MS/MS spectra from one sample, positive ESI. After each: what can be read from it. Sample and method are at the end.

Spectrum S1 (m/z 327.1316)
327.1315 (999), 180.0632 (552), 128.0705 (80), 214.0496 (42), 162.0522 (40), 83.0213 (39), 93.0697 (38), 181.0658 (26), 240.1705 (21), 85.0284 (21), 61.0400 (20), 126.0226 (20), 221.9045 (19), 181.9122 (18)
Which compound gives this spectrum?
Ion formula probably C16H20N2NaO4+. Class: Carboxylic acids and derivatives. (p = 0.71). RT = 2.6 min.
Possible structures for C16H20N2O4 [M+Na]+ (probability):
CC(=O)N1CCCC1C(=O)NC(Cc1ccccc1)C(=O)O (0.24)
CC=CC(=O)NC(C)C(=O)NC(Cc1ccccc1)C(=O)O (0.07)
not listed (0.69)
Peaks:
m/z 93.0697 C7H9+
m/z 128.0705 C6H10NO2+
m/z 162.0522 C7H9NNaO2+
m/z 180.0632 C7H11NNaO3+
m/z 214.0496 C12H8NO3+
m/z 327.1315 C16H20N2NaO4+ (precursor)

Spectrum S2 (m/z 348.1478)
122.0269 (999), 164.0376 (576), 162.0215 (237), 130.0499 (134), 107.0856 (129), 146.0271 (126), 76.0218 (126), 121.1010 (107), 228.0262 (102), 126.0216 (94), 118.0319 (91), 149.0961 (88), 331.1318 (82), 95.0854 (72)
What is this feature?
Ion formula probably C15H26NO6S+. Class: Carboxylic acids and derivatives. (p = 0.63). RT = 2.5 min.
Peaks:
m/z 76.0218 C2H6NS+
m/z 95.0854 C7H11+
m/z 107.0856 C8H11+
m/z 118.0319 C4H8NOS+
m/z 121.1010 C9H13+
m/z 122.0269 C3H8NO2S+
m/z 126.0216 C2H8NO3S+
m/z 130.0499 C5H8NO3+
m/z 146.0271 C5H8NO2S+
m/z 149.0961 C10H13O+
m/z 162.0215 C5H8NO3S+
m/z 164.0376 C5H10NO3S+

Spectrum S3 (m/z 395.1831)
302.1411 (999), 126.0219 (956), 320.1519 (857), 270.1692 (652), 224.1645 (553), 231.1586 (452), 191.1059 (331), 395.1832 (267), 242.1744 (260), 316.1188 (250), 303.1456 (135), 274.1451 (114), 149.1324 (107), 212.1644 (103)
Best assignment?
Precursor loses C2H5NO2 to 320.1519. Fragments with one fitting formula: 149.1324 C11H17+. Formula: undetermined. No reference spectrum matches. RT = 2.6 min

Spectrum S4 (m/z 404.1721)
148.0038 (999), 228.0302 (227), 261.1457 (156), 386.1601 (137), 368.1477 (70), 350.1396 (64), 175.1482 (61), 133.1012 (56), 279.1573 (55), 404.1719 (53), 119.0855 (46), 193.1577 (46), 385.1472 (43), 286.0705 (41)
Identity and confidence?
Ion formula probably C16H31NNaO7S+. Another ion of the same compound would help confirm this. (p = 0.57). RT = 2.5 min.
Peaks:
m/z 119.0855 C9H11+
m/z 133.1012 C10H13+
m/z 175.1482 C13H19+
m/z 193.1577 C13H21O+
m/z 228.0302 C7H11NNaO4S+
m/z 279.1573 C14H24NaO4+
m/z 286.0705 C10H17NNaO5S+
m/z 386.1601 C16H29NNaO6S+
m/z 404.1719 C16H31NNaO7S+ (precursor)

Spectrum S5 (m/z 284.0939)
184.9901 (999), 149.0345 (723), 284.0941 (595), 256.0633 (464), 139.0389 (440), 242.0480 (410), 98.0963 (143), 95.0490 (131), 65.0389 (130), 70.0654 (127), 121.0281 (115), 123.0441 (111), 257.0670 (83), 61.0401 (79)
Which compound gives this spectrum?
Ion formula probably C13H18NO4S+. Class: Benzene and substituted derivatives. (p = 0.68). RT = 2.7 min.
Possible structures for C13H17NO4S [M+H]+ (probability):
4-[prop-2-enyl(propyl)sulfamoyl]benzoic acid, C=CCN(CCC)S(=O)(=O)c1ccc(C(=O)O)cc1 (in silico) (0.15)
not listed (0.85)
Peaks:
m/z 65.0389 C5H5+
m/z 70.0654 C4H8N+
m/z 95.0490 C6H7O+
m/z 98.0963 C6H12N+
m/z 121.0281 C7H5O2+
m/z 123.0441 C7H7O2+
m/z 139.0389 C7H7O3+
m/z 184.9901 C7H5O4S+
m/z 242.0480 C10H12NO4S+
m/z 256.0633 C11H14NO4S+
m/z 284.0941 C13H18NO4S+ (precursor)

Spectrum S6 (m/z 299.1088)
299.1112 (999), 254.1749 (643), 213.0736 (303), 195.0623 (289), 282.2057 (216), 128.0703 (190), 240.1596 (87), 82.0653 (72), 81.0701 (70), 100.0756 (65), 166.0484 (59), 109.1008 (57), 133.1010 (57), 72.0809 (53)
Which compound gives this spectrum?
Fragments with one fitting formula: 133.1010 C10H13+, 109.1008 C8H13+, 82.0653 C5H8N+, 81.0701 C6H9+, 72.0809 C4H10N+. Formula: undetermined. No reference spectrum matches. RT = 2.5 min

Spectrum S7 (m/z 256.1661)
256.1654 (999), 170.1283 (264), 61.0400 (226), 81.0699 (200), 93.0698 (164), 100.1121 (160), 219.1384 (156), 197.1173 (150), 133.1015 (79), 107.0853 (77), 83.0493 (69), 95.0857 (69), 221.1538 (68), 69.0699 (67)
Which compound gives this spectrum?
Fragments with one fitting formula: 170.1283 C8H16N3O+, 133.1015 C10H13+, 107.0853 C8H11+, 100.1121 C6H14N+, 95.0857 C7H11+, 93.0698 C7H9+, 83.0493 C5H7O+, 81.0699 C6H9+, 69.0699 C5H9+. Formula: undetermined. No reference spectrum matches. RT = 2.5 min

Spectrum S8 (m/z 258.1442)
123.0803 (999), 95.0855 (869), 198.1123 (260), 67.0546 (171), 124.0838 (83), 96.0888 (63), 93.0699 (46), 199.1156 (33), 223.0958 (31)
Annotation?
Ranked ion formulas (unconfirmed): C11H20N3O4+ (84% of fragment height). The first would be C11H19N3O4 as [M+H]+. If C11H20N3O4+: main product ions: 198.1123 C10H16NO3+, 123.0803 C8H11O+, 95.0855 C7H11+, 93.0699 C7H9+, 67.0546 C5H7+. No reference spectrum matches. RT = 2.7 min

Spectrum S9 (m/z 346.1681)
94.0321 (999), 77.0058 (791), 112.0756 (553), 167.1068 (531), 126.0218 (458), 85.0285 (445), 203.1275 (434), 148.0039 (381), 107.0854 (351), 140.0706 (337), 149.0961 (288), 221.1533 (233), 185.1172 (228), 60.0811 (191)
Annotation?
Ion formula probably C16H28NO5S+. Another ion of the same compound would help confirm this. (p = 0.74). RT = 2.6 min.
Peaks:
m/z 60.0811 C3H10N+
m/z 77.0058 C2H5OS+
m/z 85.0285 C4H5O2+
m/z 94.0321 C2H8NOS+
m/z 107.0854 C8H11+
m/z 112.0756 C6H10NO+
m/z 126.0218 C2H8NO3S+
m/z 140.0706 C7H10NO2+
m/z 149.0961 C10H13O+
m/z 167.1068 C10H15O2+
m/z 185.1172 C10H17O3+
m/z 203.1275 C10H19O4+
m/z 221.1533 C14H21O2+

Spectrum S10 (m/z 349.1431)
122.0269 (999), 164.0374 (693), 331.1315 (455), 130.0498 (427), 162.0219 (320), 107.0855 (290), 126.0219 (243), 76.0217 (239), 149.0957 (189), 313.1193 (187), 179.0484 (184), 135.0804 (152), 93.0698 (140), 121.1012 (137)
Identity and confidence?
Likely formula C14H24N2O6S ([M+H]+, ion C14H25N2O6S+). Class: Carboxylic acids and derivatives. (p = 0.80). RT = 2.5 min.
Peaks:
m/z 76.0217 C2H6NS+
m/z 93.0698 C7H9+
m/z 107.0855 C8H11+
m/z 121.1012 C9H13+
m/z 122.0269 C3H8NO2S+
m/z 126.0219 C2H8NO3S+
m/z 130.0498 C5H8NO3+
m/z 135.0804 C9H11O+
m/z 149.0957 C10H13O+
m/z 162.0219 C5H8NO3S+
m/z 164.0374 C5H10NO3S+
m/z 331.1315 C14H23N2O5S+

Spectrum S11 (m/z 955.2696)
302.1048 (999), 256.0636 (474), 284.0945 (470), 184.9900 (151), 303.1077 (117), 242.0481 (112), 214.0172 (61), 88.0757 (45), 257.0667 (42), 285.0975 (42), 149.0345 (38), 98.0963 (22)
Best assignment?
Ion formula probably C38H55N2O22S2+. Another ion of the same compound would help confirm this. (p = 0.72). RT = 2.7 min.
Peaks:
m/z 88.0757 C4H10NO+
m/z 184.9900 C7H5O4S+
m/z 214.0172 C8H8NO4S+
m/z 242.0481 C10H12NO4S+
m/z 256.0636 C11H14NO4S+
m/z 284.0945 C13H18NO4S+

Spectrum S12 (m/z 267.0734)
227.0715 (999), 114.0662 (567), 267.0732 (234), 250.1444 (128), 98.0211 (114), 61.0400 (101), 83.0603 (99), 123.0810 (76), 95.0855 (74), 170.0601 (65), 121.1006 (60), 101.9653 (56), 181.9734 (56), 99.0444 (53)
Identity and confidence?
Ion formula probably C13H12N2NaO3+. This spectrum alone may not be enough to confirm it. RT = 2.6 min

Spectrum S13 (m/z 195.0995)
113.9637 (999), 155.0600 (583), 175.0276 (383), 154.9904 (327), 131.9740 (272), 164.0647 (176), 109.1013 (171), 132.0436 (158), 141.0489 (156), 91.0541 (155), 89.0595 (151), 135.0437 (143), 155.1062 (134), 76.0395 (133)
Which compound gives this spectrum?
The ion is C9H16NaO3+. Another ion of the same compound would help confirm this. Some main peaks are unassigned, so the spectrum may be mixed. RT = 2.7 min

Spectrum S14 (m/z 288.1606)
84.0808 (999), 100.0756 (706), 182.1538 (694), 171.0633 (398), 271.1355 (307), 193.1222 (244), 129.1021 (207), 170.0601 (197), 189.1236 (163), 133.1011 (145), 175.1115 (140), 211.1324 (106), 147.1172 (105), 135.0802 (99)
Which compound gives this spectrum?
Precursor loses NH3 to 271.1355. Fragments with one fitting formula: 147.1172 C11H15+, 133.1011 C10H13+, 84.0808 C5H10N+. Ranked ion formulas (unconfirmed): C17H22NO3+ (65% of fragment height). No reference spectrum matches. RT = 2.6 min

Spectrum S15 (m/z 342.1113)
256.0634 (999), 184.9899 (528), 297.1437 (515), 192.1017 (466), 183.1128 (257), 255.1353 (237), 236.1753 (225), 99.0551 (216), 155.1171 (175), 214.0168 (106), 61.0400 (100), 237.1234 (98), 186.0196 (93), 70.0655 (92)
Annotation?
Fragments with one fitting formula: 99.0551 C4H7N2O+, 70.0655 C4H8N+. Formula: undetermined. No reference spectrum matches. RT = 2.6 min

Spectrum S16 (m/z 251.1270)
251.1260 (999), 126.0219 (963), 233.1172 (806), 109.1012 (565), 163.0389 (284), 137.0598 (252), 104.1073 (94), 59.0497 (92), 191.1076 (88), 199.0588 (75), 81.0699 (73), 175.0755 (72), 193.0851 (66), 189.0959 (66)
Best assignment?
Ion formula probably C14H19O4+. (p = 0.81). RT = 2.8 min.
Peaks:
m/z 59.0497 C3H7O+
m/z 81.0699 C6H9+
m/z 109.1012 C8H13+
m/z 137.0598 C8H9O2+
m/z 163.0389 C9H7O3+
m/z 175.0755 C11H11O2+
m/z 191.1076 C12H15O2+
m/z 193.0851 C11H13O3+
m/z 233.1172 C14H17O3+
m/z 251.1260 C14H19O4+ (precursor)

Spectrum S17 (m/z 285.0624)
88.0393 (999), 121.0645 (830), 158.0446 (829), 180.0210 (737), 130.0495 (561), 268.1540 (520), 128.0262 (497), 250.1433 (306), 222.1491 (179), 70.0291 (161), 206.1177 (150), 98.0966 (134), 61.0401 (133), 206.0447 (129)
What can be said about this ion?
Likely formula C12H13ClN2O4 ([M+H]+, ion C12H14ClN2O4+). (p = 0.83). RT = 2.6 min.
Possible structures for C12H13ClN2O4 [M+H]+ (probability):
2-acetamido-4-(2-amino-5-chlorophenyl)-4-oxobutanoic acid, CC(=O)NC(CC(=O)c1cc(Cl)ccc1N)C(=O)O (0.20)
2-acetamido-4-(2-amino-4-chlorophenyl)-4-oxobutanoic acid, CC(=O)NC(CC(=O)c1ccc(Cl)cc1N)C(=O)O (0.10)
CC(=O)NC(CC(=O)c1cccc(Cl)c1N)C(=O)O (in silico) (0.05)
not listed (0.65)
Peaks:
m/z 70.0291 C3H4NO+
m/z 88.0393 C3H6NO2+
m/z 98.0966 C6H12N+
m/z 121.0645 C8H9O+
m/z 128.0262 C6H7ClN+
m/z 130.0495 C5H8NO3+
m/z 158.0446 C6H8NO4+
m/z 180.0210 C9H7ClNO+
m/z 206.0447 C10H8NO4+

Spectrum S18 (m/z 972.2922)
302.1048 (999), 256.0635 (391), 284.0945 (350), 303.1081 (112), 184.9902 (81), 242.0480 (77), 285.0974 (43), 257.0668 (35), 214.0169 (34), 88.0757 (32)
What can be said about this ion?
Likely formula C19H27NO11S ([2M+NH4]+, ion C38H58N3O22S2+). Another ion of the same compound would help confirm this. (p = 0.86). RT = 2.7 min.
Peaks:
m/z 184.9902 C7H5O4S+
m/z 242.0480 C10H12NO4S+
m/z 256.0635 C11H14NO4S+
m/z 284.0945 C13H18NO4S+

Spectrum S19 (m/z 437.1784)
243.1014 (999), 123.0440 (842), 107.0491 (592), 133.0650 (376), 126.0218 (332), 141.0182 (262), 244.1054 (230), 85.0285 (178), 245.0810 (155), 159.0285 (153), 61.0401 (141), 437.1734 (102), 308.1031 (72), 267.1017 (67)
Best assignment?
Ion formula probably C22H29O9+. (p = 0.58). RT = 2.7 min.
Peaks:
m/z 85.0285 C4H5O2+
m/z 107.0491 C7H7O+
m/z 123.0440 C7H7O2+
m/z 133.0650 C9H9O+
m/z 141.0182 C6H5O4+
m/z 159.0285 C6H7O5+
m/z 243.1014 C15H15O3+
m/z 245.0810 C14H13O4+

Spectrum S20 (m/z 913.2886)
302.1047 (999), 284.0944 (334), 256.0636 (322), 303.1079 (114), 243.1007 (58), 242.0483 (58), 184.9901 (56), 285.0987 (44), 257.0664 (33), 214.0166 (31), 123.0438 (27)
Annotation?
Ion formula probably C50H41N8O10+. (p = 0.51). RT = 2.7 min.
Peaks:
m/z 243.1007 C15H15O3+

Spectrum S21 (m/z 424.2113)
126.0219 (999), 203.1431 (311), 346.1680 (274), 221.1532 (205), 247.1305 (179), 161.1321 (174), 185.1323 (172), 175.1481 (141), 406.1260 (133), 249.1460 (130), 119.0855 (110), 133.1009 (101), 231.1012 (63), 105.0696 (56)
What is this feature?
Fragments with one fitting formula: 161.1321 C12H17+, 133.1009 C10H13+, 119.0855 C9H11+, 105.0696 C8H9+. Formula: undetermined. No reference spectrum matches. RT = 2.5 min

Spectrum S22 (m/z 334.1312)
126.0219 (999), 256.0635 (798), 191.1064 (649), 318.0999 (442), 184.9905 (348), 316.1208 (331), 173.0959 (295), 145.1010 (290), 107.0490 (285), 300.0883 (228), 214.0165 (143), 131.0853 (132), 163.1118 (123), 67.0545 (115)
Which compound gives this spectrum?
Likely formula C14H23NO6S ([M+H]+, ion C14H24NO6S+). (p = 0.76). RT = 2.6 min.
Peaks:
m/z 67.0545 C5H7+
m/z 107.0490 C7H7O+
m/z 126.0219 C2H8NO3S+
m/z 131.0853 C10H11+
m/z 145.1010 C11H13+
m/z 163.1118 C11H15O+
m/z 173.0959 C12H13O+
m/z 191.1064 C12H15O2+
m/z 256.0635 C11H14NO4S+
m/z 300.0883 C13H18NO5S+
m/z 316.1208 C14H22NO5S+
m/z 318.0999 C13H20NO6S+

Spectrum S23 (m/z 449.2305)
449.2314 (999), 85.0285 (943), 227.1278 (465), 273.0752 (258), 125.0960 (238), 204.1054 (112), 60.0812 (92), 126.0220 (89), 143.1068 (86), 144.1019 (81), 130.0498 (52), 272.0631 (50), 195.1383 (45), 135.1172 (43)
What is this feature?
Likely formula C20H36N2O7S ([M+H]+, ion C20H37N2O7S+). (p = 0.80). RT = 2.8 min.
Possible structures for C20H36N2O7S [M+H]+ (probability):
CCCCCC(CC(=O)OC(CC(=O)[O-])C[N+](C)(C)C)SCC(NC(C)=O)C(=O)O (in silico) (0.11)
not listed (0.89)
Peaks:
m/z 60.0812 C3H10N+
m/z 85.0285 C4H5O2+
m/z 125.0960 C8H13O+
m/z 126.0220 C2H8NO3S+
m/z 130.0498 C5H8NO3+
m/z 135.1172 C10H15+
m/z 143.1068 C8H15O2+
m/z 144.1019 C7H14NO2+
m/z 195.1383 C12H19O2+
m/z 204.1054 C9H18NO2S+
m/z 227.1278 C12H19O4+
m/z 273.0752 C7H17N2O7S+
m/z 449.2314 C20H37N2O7S+ (precursor)

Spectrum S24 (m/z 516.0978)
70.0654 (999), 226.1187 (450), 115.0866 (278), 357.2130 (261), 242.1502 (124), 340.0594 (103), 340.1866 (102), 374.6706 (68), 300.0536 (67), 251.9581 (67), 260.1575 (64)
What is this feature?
Fragments with one fitting formula: 115.0866 C5H11N2O+, 70.0654 C4H8N+. Formula: undetermined. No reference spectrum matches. RT = 2.8 min

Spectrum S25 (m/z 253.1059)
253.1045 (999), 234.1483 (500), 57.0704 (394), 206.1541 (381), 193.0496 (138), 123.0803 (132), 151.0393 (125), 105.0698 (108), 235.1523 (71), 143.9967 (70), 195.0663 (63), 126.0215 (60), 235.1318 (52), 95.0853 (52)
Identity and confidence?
Fragments with one fitting formula: 105.0698 C8H9+, 95.0853 C7H11+, 57.0704 C4H9+. Formula: undetermined. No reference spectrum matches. RT = 2.5 min

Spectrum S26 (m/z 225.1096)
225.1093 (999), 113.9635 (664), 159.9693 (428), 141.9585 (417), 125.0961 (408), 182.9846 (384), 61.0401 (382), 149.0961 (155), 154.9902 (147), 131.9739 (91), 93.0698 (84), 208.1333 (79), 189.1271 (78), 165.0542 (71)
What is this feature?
Ion formula probably C10H18NaO4+. This spectrum alone may not be enough to confirm it. Some main peaks are unassigned, so the spectrum may be mixed. RT = 2.5 min

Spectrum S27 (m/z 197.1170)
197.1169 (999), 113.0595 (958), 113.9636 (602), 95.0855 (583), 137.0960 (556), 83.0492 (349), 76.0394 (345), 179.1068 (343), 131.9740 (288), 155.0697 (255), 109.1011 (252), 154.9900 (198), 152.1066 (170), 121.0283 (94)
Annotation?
Likely formula C11H16O3 ([M+H]+, ion C11H17O3+). (p = 0.83). RT = 2.4 min.
Peaks:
m/z 83.0492 C5H7O+
m/z 95.0855 C7H11+
m/z 109.1011 C8H13+
m/z 113.0595 C6H9O2+
m/z 137.0960 C9H13O+
m/z 155.0697 C8H11O3+
m/z 179.1068 C11H15O2+
m/z 197.1169 C11H17O3+ (precursor)

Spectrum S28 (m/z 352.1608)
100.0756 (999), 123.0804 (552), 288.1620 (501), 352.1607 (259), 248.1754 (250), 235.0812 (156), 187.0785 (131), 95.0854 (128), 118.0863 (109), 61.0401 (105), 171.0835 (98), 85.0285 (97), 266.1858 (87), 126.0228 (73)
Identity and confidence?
Ion formula probably C14H26NO9+. (p = 0.51). RT = 2.4 min.
Peaks:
m/z 85.0285 C4H5O2+
m/z 95.0854 C7H11+
m/z 100.0756 C5H10NO+
m/z 118.0863 C5H12NO2+
m/z 123.0804 C8H11O+
m/z 235.0812 C9H15O7+
m/z 352.1607 C14H26NO9+ (precursor)

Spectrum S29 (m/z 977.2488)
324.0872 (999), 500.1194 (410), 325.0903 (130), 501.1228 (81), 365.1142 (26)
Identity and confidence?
Likely formula C19H27NO11S ([2M+Na]+, ion C38H54N2NaO22S2+). Another ion of the same compound would help confirm this. (p = 0.86). RT = 2.7 min

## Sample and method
Species: Rattus norvegicus
Acquired on: Q Exactive
Preparation in this study: Thermo Q Exactive, C18 reversed-phase UHPLC, positive polarity LC-MS/MS, 5 uL injection.
Material: urine
Method: C18 RP-UHPLC, Q Exactive, positive mode
